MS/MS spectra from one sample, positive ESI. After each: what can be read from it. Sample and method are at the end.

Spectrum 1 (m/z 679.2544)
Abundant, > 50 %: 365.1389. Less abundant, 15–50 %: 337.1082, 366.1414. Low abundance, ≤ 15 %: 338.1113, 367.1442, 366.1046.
Tentative formulas, best first: C33H43O15+ 0.09. Retention time: 144 s.

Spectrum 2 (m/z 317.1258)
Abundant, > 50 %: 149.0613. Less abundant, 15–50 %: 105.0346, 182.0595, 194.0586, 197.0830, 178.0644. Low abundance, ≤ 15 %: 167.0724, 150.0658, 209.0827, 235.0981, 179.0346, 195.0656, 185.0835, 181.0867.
[M+H]+ of C18H18O5, probably Diethylene glycol dibenzoate, O=C(OCCOCCOC(=O)c1ccccc1)c1ccccc1. The selected precursor is its M+2 isotope peak. Retention time: 150 s.

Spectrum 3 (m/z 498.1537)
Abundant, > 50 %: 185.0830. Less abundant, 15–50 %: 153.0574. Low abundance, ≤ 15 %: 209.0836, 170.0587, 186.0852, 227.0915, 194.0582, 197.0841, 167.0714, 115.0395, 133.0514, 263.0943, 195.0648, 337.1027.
Tentative composition C19H29N3NaO9S+. Another ion of the same compound would help confirm this. Retention time: 152 s.

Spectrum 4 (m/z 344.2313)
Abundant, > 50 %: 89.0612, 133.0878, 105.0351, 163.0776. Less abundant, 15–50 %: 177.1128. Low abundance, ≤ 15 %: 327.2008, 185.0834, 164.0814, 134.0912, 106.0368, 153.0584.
[M+NH4]+ of C14H30O8, probably heptaethylene glycol, OCCOCCOCCOCCOCCOCCOCCO. Class: Organooxygen compounds. Retention time: 156 s.
Possible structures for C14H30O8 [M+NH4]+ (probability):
- heptaethylene glycol, OCCOCCOCCOCCOCCOCCOCCO: 0.88
- something else: 0.12

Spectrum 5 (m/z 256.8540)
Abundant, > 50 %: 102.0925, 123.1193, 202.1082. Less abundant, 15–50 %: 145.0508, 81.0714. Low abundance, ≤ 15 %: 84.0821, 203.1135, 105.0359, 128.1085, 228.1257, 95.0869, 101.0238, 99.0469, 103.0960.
No annotation. Retention time: 165 s.

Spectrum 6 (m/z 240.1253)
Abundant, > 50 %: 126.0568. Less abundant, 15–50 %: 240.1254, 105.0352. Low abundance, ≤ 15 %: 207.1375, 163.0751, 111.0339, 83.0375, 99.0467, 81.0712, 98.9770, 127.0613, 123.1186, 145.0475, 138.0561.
C12H18NO4+; most likely C12H17NO4 as [M+H]+. No structure assigned. Retention time: 168 s.

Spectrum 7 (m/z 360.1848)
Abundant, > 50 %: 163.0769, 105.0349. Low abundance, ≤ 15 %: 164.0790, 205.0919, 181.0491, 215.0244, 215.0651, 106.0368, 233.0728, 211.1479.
Tentatively Di(propylene glycol) dibenzoate, CC(COCC(C)OC(=O)c1ccccc1)OC(=O)c1ccccc1 (C20H22O5, [M+NH4]+). Class: Benzene and substituted derivatives. Retention time: 169 s.
Possible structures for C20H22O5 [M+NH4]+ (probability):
- Di(propylene glycol) dibenzoate, CC(COCC(C)OC(=O)c1ccccc1)OC(=O)c1ccccc1: 0.62
- 2-(2-benzoyloxypropoxy)propyl benzoate, CC(COC(=O)c1ccccc1)OCC(C)OC(=O)c1ccccc1: 0.14
- 2-(1-benzoyloxypropan-2-yloxy)propyl benzoate, CC(COC(=O)c1ccccc1)OC(C)COC(=O)c1ccccc1: 0.06
- 3-(3-benzoyloxypropoxy)propyl benzoate, O=C(OCCCOCCCOC(=O)c1ccccc1)c1ccccc1: 0.04
- something else: 0.14

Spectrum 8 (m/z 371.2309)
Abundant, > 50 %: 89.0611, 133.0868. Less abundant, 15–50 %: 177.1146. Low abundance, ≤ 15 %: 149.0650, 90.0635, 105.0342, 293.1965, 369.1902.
Peaks explained: 177.1146 C8H17O4+, 133.0868 C6H13O3+, 105.0342 C7H5O+, 89.0611 C4H9O2+. [M+H]+ of C16H34O9, probably Octaethylene glycol, OCCOCCOCCOCCOCCOCCOCCOCCO. Class: Organooxygen compounds. Retention time: 169 s.
Possible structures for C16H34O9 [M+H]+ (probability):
- Octaethylene glycol, OCCOCCOCCOCCOCCOCCOCCOCCO: 0.90
- something else: 0.10

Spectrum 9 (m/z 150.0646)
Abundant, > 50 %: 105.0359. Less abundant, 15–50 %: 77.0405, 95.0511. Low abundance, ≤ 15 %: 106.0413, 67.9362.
Tentative formulas, best first: C7H8N3O+ 0.33. Retention time: 173 s.

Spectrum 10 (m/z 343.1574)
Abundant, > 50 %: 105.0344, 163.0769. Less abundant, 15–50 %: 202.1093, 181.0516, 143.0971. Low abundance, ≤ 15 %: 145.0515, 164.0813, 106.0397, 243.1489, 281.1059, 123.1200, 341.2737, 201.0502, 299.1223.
[M+H]+ of C20H22O5; a weak lead is Di(propylene glycol) dibenzoate, CC(COCC(C)OC(=O)c1ccccc1)OC(=O)c1ccccc1 or something close to it. This scan alone may not settle the call. Retention time: 173 s.
Possible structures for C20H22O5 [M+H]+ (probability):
- Di(propylene glycol) dibenzoate, CC(COCC(C)OC(=O)c1ccccc1)OC(=O)c1ccccc1: 0.28
- 2-(2-benzoyloxypropoxy)propyl benzoate, CC(COC(=O)c1ccccc1)OCC(C)OC(=O)c1ccccc1: 0.17
- 3-(3-benzoyloxypropoxy)propyl benzoate, O=C(OCCCOCCCOC(=O)c1ccccc1)c1ccccc1: 0.09
- something else: 0.46

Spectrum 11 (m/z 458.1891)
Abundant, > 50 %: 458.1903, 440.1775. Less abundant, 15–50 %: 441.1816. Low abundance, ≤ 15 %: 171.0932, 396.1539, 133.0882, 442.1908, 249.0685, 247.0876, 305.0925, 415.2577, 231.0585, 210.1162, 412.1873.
Tentative formulas, best first: C21H34NO6P2+ 0.09. Losses from the precursor: CH2O2 to 412.1873. Retention time: 178 s.

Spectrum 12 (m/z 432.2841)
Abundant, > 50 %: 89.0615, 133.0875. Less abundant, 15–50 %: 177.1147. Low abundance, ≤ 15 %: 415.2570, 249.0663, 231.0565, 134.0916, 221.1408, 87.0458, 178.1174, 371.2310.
Main product ions: 415.2570 C18H39O10+, 221.1408 C10H21O5+, 177.1147 C8H17O4+, 133.0875 C6H13O3+, 89.0615 C4H9O2+, 87.0458 C4H7O2+. [M+NH4]+ of C18H38O10, probably Nonaethylene glycol, OCCOCCOCCOCCOCCOCCOCCOCCOCCO. Class: Organooxygen compounds. Retention time: 179 s.
Possible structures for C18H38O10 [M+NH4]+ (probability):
- Nonaethylene glycol, OCCOCCOCCOCCOCCOCCOCCOCCOCCO: 0.86
- something else: 0.14

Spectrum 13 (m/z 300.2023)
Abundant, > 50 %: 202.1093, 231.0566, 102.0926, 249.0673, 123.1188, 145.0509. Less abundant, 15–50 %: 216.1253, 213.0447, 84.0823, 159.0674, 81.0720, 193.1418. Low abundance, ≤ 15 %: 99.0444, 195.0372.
By mass alone: 123.1188 C9H15+, 84.0823 C5H10N+, 81.0720 C6H9+. Retention time: 180 s.

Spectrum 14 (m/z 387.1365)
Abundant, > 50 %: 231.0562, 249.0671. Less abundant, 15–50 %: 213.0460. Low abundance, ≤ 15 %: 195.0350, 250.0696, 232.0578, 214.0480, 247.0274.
Reads as metal adduct ion. Retention time: 180 s.

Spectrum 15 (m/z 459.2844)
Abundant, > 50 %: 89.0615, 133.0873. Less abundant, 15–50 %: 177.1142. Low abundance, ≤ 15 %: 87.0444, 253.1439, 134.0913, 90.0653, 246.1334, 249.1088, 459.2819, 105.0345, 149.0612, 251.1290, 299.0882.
Fragment formulas: 177.1142 C8H17O4+, 133.0873 C6H13O3+, 89.0615 C4H9O2+, 87.0444 C4H7O2+. [M+H]+ of C20H42O11, probably decaethylene glycol, OCCOCCOCCOCCOCCOCCOCCOCCOCCOCCO. Class: Organooxygen compounds. Retention time: 186 s.
Possible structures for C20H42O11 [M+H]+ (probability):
- decaethylene glycol, OCCOCCOCCOCCOCCOCCOCCOCCOCCOCCO: 0.89
- something else: 0.11

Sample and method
Sample origin: Homo sapiens
MS platform: maXis
Study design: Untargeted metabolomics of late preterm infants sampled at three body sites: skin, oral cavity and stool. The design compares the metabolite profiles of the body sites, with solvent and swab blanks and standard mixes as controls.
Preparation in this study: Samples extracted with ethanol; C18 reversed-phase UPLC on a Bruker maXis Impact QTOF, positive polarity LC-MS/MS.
Material: oral cavity swab
Clinical group: healthy late preterm infant
Method: C18 RP-UPLC maXis Impact positive mode
Accession: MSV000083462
